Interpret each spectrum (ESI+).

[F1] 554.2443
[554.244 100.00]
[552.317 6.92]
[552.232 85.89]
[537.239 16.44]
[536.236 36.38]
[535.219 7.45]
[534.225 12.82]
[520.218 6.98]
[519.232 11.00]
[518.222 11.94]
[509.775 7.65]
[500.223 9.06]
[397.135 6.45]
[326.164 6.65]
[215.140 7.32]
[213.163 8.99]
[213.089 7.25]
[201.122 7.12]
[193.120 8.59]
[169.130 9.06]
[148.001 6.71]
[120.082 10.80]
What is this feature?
Losses from the precursor: H2O to 536.236, 2 H2O to 518.222. Small ions: 120.082 C8H10N+. Retention time: 5.4 min.

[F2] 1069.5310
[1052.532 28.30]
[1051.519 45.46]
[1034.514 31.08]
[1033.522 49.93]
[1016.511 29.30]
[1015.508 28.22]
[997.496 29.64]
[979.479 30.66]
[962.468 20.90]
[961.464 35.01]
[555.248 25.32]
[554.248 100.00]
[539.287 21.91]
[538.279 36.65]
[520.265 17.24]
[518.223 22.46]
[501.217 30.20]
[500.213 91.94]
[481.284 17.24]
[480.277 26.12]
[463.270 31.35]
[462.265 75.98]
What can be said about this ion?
Losses from the precursor: H2O to 1051.519. Retention time: 5.7 min.

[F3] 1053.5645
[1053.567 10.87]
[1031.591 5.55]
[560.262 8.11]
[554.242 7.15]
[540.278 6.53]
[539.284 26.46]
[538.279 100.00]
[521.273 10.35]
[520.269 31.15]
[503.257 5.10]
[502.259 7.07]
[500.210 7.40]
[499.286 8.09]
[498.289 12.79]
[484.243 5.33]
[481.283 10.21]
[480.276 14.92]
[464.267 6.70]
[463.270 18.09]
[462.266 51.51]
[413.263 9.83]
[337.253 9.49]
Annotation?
Composition C52H90N2NaO14S2+; not identified further. Much of the strong signal is not assigned to this ion. Retention time: 5.7 min.

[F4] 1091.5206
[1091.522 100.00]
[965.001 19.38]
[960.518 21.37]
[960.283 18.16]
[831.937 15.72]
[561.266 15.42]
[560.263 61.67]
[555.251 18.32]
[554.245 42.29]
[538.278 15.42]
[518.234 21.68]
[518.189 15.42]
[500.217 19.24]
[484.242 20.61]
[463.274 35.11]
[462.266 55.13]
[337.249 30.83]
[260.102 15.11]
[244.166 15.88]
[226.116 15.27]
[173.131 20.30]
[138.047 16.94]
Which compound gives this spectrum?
Tentative composition C52H89KN2NaO14S2+. This ion alone may not settle the call. Retention time: 5.8 min.
Assigned peaks: 244.166: C14H23NNaO+ | 1091.522: C52H89KN2NaO14S2+ (precursor)

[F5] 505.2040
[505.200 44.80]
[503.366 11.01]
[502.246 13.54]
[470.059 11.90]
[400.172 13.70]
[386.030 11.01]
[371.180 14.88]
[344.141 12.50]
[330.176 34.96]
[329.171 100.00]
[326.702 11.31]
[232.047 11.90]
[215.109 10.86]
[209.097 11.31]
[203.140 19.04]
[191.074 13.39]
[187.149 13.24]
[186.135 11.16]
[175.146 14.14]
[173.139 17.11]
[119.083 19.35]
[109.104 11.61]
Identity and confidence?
Tentative composition C24H34NaO10+. Retention time: 5.9 min.

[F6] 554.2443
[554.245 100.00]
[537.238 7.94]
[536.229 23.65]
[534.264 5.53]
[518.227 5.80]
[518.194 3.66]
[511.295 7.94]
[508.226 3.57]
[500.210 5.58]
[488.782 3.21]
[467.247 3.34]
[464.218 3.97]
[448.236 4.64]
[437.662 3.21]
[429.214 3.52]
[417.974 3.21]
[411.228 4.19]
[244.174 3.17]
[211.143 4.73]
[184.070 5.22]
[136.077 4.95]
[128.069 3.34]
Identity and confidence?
Losses from the precursor: 2 H2O to 518.227. Small ions: 136.077 C8H10NO+. Possible markers: 136.077 (tyrosine immonium). Retention time: 6.3 min.

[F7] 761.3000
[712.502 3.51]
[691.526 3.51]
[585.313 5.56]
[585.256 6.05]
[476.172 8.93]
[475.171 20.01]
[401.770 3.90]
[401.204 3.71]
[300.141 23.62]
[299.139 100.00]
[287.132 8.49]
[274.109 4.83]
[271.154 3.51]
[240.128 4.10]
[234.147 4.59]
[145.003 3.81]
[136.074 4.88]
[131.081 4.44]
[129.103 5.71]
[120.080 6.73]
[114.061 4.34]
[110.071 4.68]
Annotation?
Tentative composition C39H45N4O12+. Likely class: Tetrapyrroles and derivatives. Retention time: 7.2 min.
Structure candidates for C39H44N4O12 [M+H]+, most likely first: 23% Bilirubin glucuronide, C=CC1=C(C)C(=Cc2[nH]c(Cc3[nH]c(C=C4NC(=O)C(C)=C4C=C)c(C)c3CCC(=O)O)c(CCC(=O)OC3OC(C(=O)O)C(O)C(O)C3O)c2C)NC1=O | 10% mono(glucosyluronic acid)bilirubin, C=CC1=C(C)C(=Cc2[nH]c(Cc3[nH]c(C=C4NC(=O)C(C)=C4C=C)c(C)c3CCC(=O)OC3OC(C(=O)O)C(O)C(O)C3O)c(CCC(=O)O)c2C)NC1=O | 7% C=CC1=C(C)C(=CC2=NC(Cc3[nH]c(C=C4NC(=O)C(C)=C4C=C)c(C)c3CCC(=O)OC3OC(C(=O)O)C(O)C(O)C3O)C(CCC(=O)O)=C2C)NC1=O | 6% C=CC1=C(C)C(=Cc2[nH]c(Cc3[nH]c(C=C4NC(=O)C(C)=C4C=C)c(C)c3CCC(=O)O)c(CCC(=O)OC3C(O)OC(C(=O)O)C(O)C3O)c2C)NC1=O | 4% C=CC1=C(C)C(=Cc2[nH]c(Cc3[nH]c(C=C4NC(=O)C(C)=C4C=C)c(C)c3CCC(=O)OC3C(O)C(O)OC(C(=O)O)C3O)c(CCC(=O)O)c2C)NC1=O | 50% something else
Assigned peaks: 110.071: C5H8N3+ | 120.080: C8H10N+ | 131.081: C5H11N2O2+ | 274.109: C15H16NO4+ | 299.139: C17H19N2O3+

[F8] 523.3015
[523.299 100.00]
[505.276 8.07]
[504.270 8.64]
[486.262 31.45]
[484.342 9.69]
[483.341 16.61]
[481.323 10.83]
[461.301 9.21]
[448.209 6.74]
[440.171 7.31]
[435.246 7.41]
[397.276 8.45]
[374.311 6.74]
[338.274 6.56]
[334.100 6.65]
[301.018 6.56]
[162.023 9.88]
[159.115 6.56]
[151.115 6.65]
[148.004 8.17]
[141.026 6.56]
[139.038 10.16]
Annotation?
Composition C30H44NaO6+; not identified further. This ion alone may not settle the call. Retention time: 7.4 min.

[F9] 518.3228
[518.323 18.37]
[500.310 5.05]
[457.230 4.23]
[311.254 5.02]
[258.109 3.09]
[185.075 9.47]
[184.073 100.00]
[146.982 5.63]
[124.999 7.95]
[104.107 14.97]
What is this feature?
Likely formula C26H48NO7P ([M+H]+, ion C26H49NO7P+). Likely class: Glycerophospholipids. Retention time: 8.1 min.
Assigned peaks: 104.107: C5H14NO+ | 124.999: C2H6O4P+ | 184.073: C5H15NO4P+ | 500.310: C26H47NO6P+ (loss of H2O) | 518.323: C26H49NO7P+ (precursor)

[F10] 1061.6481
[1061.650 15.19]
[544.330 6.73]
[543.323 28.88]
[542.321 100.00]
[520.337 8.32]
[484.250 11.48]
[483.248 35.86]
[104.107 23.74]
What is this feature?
Composition C52H100N2NaO14P2+; not identified further. This ion alone may not settle the call. Much of the strong signal is not assigned to this ion. Retention time: 8.5 min.

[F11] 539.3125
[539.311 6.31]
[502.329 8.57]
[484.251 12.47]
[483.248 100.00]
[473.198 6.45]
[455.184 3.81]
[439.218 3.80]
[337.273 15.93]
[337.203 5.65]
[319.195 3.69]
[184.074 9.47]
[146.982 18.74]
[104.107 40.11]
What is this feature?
Losses from the precursor: C4H8 to 483.248. Small ions: 104.107 C5H14NO+. Possible markers: 104.107 (choline). Retention time: 8.5 min.

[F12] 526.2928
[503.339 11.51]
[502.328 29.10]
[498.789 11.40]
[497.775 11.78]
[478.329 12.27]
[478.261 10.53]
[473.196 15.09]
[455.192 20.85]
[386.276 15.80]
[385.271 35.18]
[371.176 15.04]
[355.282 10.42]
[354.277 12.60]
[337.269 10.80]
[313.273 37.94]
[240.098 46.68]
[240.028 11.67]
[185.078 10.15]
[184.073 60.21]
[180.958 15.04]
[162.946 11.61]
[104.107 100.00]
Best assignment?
Composition C27H45NO7P+; not identified further. This scan alone may not settle the call. Retention time: 8.5 min.
Assigned peaks: 104.107: C5H14NO+ | 184.073: C5H15NO4P+ | 240.098: C8H19NO5P+ | 313.273: C19H37O3+ | 355.282: C21H39O4+

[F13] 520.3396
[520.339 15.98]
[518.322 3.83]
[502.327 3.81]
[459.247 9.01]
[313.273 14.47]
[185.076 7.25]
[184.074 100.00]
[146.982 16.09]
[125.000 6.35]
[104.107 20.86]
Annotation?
A weak lead: LPC 18:2, C26H50NO7P, [M+H]+. Retention time: 8.6 min.
Assigned peaks: 104.107: C5H14NO+ | 125.000: C2H6O4P+ | 184.074: C5H15NO4P+ | 313.273: C19H37O3+ | 520.339: C26H51NO7P+ (precursor)

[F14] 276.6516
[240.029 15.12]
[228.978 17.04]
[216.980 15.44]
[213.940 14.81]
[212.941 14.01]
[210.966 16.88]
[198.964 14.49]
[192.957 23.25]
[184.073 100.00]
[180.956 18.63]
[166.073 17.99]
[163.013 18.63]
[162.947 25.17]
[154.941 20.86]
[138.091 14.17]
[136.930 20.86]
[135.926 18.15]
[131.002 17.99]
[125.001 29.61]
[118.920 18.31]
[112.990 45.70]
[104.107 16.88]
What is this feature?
No annotation. Retention time: 8.6 min.

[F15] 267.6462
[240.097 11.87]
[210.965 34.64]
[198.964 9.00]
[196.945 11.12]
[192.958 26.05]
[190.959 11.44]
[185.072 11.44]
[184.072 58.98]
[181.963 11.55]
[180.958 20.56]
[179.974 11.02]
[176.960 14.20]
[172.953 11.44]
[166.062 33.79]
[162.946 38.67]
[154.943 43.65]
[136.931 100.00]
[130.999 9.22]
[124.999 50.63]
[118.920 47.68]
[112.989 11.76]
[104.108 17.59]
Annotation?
Likely inorganic or metal-containing ion. Retention time: 8.6 min.

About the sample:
Acquired on: maXis
Preparation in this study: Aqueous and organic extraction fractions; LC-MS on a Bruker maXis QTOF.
Run type: pooled QC
Dataset: Mouse dataset
